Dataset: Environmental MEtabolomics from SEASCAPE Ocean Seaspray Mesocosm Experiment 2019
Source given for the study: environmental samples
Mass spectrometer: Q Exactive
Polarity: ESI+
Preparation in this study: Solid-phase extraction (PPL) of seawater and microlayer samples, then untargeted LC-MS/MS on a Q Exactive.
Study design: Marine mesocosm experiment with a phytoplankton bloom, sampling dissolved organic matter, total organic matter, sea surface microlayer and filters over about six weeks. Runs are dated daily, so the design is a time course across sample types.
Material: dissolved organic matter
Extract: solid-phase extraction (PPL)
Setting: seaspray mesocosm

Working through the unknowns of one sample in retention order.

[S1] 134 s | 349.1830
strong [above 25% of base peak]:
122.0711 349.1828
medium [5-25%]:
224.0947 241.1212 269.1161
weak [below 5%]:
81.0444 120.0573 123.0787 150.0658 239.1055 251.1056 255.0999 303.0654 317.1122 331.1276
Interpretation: Composition C14H30NaO8+; not identified further. This ion alone may not settle the call.

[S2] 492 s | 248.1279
strong [above 25% of base peak]:
120.0806 [C8H10N+] 248.1300 [precursor]
medium [5-25%]:
72.0439 [C3H6NO+] 88.0755 [C4H10NO+] 161.0587 [C10H9O2+ (C4H9NO lost)] 188.0701 [C11H10NO2+ (C3H8O lost)] 190.1229 [C12H16NO+ (C2H2O2 lost)] 202.0851 [C12H12NO2+ (C2H6O lost)] 202.1218 [C13H16NO+ (CH2O2 lost)] 203.0691 [C12H11O3+ (C2H7N lost)] 206.1168 [C12H16NO2+ (C2H2O lost)] 230.0796 230.0991 230.1173 [C14H16NO2+ (H2O lost)] 233.0953
weak [below 5%]:
86.9995 143.0852 150.0903 159.0797 160.1112 [C11H14N+ (C3H4O3 lost)] 176.1061 178.1217 [C11H16NO+ (C3H2O2 lost)] 188.1060 [C12H14NO+ (C2H4O2 lost)] 192.1007 [C11H14NO2+ (C3H4O lost)] 203.1014 203.1246 206.0804 [C11H12NO3+ (C3H6 lost)] 220.0760 220.0960 [C12H14NO3+ (C2H4 lost)] 230.0447
Interpretation: C14H18NO3+; most likely C14H17NO3 as [M+H]+. No structure assigned. Confidence 0.90.
Chance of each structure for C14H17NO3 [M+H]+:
2-(3-methylbut-2-enoylamino)-3-phenylpropanoic acid, CC(C)=CC(=O)NC(Cc1ccccc1)C(=O)O: 20%
other: 80%

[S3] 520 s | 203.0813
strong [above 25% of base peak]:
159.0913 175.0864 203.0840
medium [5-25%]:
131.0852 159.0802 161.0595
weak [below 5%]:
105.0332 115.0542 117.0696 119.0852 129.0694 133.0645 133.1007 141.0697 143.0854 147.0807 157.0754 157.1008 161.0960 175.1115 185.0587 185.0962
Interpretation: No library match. Ranked ion formulas (unconfirmed): C11H11N2O2+ 0.88. Assuming C11H11N2O2+: fragment formulas: 175.0864 C10H11N2O+, 161.0595 C10H9O2+, 159.0913 C10H11N2+, 157.0754 C10H9N2+, 133.0645 C9H9O+, 131.0852 C10H11+. Losses from the precursor: CO to 175.0864, CO2 to 159.0913.

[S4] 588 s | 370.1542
strong [above 25% of base peak]:
370.1551 [precursor]
medium [5-25%]:
196.0994 [C13H12N2+•] 352.1447 [C23H18N3O+ (H2O lost)]
weak [below 5%]:
107.0853 324.1503 326.1655 [C22H20N3+ (CO2 lost)] 334.2736 354.0069
Interpretation: [M+H]+ of C23H19N3O2; a weak lead is CCc1c(-c2cccc3[nH]ccc23)[nH]c(C(=O)O)c1-c1ccc2cc[nH]c2c1 or something close to it. Confidence 0.52.

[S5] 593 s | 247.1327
strong [above 25% of base peak]:
109.0282 [C6H5O2+] 187.1115 [C13H15O+ (C2H4O2 lost)] 201.1269 [C14H17O+ (CH2O2 lost)] 229.1211 [C15H17O2+ (H2O lost)] 230.0428 232.0221 247.1320 [precursor]
medium [5-25%]:
131.0853 [C10H11+] 133.1001 [C10H13+] 135.0803 [C9H11O+] 143.0848 [C11H11+] 145.1012 [C11H13+] 157.1000 [C12H13+ (C3H6O3 lost)] 159.0804 [C11H11O+ (C4H8O2 lost)] 159.1169 [C12H15+ (C3H4O3 lost)] 163.0750 [C10H11O2+ (C5H8O lost)] 173.0960 [C12H13O+ (C3H6O2 lost)] 173.1326 [C13H17+ (C2H2O3 lost)] 183.1168 [C14H15+ (CH2O2 + H2O lost)] 184.0540 187.0751 [C12H11O2+ (C3H8O lost)] 187.1469 189.0910 [C12H13O2+ (C3H6O lost)] 191.0711 201.0905 [C13H13O2+ (C2H6O lost)] 202.0960 204.1019 205.1224 [C13H17O2+ (C2H2O lost)] 211.1107 [C15H15O+ (2 H2O lost)] 215.0198 215.1087 219.1162 219.1373 [C14H19O2+ (CO lost)] 227.0502 232.0866 232.1249
Interpretation: Composition C15H19O3+; not identified further. Confidence 0.98.

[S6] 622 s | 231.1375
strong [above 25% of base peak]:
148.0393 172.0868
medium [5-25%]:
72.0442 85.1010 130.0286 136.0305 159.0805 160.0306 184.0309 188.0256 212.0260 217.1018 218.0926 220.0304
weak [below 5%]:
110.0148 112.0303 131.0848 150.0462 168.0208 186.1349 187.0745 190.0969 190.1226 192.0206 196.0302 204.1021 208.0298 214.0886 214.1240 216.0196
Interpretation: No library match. Formula: undetermined. Low-mass fragments fit 172.0868 C10H10N3+, 85.1010 C6H13+.

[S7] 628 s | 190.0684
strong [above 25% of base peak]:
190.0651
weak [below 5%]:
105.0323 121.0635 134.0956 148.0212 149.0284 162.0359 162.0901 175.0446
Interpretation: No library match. Formula: undetermined. Losses from the precursor: C2H4 to 162.0359, C3H6 to 148.0212.

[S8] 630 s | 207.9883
strong [above 25% of base peak]:
179.9934 [C8H6NS2+ (CO lost)] 190.0683 207.9883 [precursor]
medium [5-25%]:
198.0038
weak [below 5%]:
136.0213 164.0527 190.0348 193.1012
Interpretation: Likely 2-(1,3-benzothiazol-2-ylsulfanyl)acetic acid, O=C(O)CSc1nc2ccccc2s1 (C9H7NO2S2, [M+H-H2O]+). Class: Benzothiazoles. Confidence 0.79.
Chance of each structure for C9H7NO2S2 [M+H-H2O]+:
2-(1,3-benzothiazol-2-ylsulfanyl)acetic acid, O=C(O)CSc1nc2ccccc2s1: 79%
other: 21%
